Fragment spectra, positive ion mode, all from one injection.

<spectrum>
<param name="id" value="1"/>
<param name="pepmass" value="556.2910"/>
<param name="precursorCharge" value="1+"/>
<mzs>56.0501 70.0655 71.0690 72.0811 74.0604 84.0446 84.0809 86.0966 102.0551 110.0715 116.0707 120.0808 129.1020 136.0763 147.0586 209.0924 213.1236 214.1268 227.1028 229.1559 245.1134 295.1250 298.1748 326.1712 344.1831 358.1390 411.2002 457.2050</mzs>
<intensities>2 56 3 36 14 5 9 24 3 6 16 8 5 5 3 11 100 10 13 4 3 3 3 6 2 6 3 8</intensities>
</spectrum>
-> Low-mass fragments fit 120.0808 C8H10N+, 116.0707 C5H10NO2+, 110.0715 C5H8N3+, 86.0966 C5H12N+, 84.0809 C5H10N+, 84.0446 C4H6NO+, 74.0604 C3H8NO+, 72.0811 C4H10N+, 70.0655 C4H8N+. RT 2.3 min.

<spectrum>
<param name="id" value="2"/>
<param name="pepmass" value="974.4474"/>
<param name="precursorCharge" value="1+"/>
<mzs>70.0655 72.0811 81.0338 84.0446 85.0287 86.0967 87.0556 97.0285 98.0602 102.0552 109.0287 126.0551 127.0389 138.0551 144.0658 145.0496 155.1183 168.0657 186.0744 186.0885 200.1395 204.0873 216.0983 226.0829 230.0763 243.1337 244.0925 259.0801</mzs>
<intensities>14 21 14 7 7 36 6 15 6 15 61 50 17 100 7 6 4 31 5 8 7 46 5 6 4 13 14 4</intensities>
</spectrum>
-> Low-mass fragments fit 168.0657 C8H10NO3+, 144.0658 C6H10NO3+, 138.0551 C7H8NO2+, 127.0389 C6H7O3+, 126.0551 C6H8NO2+, 109.0287 C6H5O2+, 102.0552 C4H8NO2+, 98.0602 C5H8NO+, 97.0285 C5H5O2+, 87.0556 C3H7N2O+, 86.0967 C5H12N+, 85.0287 C4H5O2+, 84.0446 C4H6NO+, 81.0338 C5H5O+, 72.0811 C4H10N+, 70.0655 C4H8N+. RT 2.4 min.

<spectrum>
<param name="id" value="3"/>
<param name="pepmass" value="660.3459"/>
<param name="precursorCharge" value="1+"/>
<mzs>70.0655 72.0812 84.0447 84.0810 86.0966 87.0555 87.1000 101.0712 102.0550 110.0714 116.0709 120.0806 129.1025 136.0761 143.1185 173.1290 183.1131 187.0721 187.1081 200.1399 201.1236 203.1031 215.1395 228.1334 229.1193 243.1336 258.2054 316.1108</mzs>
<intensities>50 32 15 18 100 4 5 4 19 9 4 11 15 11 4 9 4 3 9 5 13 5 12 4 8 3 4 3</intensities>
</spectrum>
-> Low-mass fragments fit 173.1290 C8H17N2O2+, 136.0761 C8H10NO+, 129.1025 C6H13N2O+, 120.0806 C8H10N+, 110.0714 C5H8N3+, 102.0550 C4H8NO2+, 86.0966 C5H12N+, 84.0810 C5H10N+, 84.0447 C4H6NO+, 72.0812 C4H10N+, 70.0655 C4H8N+. Formula candidates: C29H50N5O12+ (94% of fragment height). RT 2.2 min.

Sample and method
Organism or sample type: Mus musculus
Instrument: Q Exactive
Preparation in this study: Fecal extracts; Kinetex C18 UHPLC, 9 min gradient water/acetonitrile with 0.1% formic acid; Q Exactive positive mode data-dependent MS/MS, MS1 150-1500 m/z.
Strain: C57BL/6N
Method: C18 UHPLC, Q Exactive, positive mode
Material: feces
Study: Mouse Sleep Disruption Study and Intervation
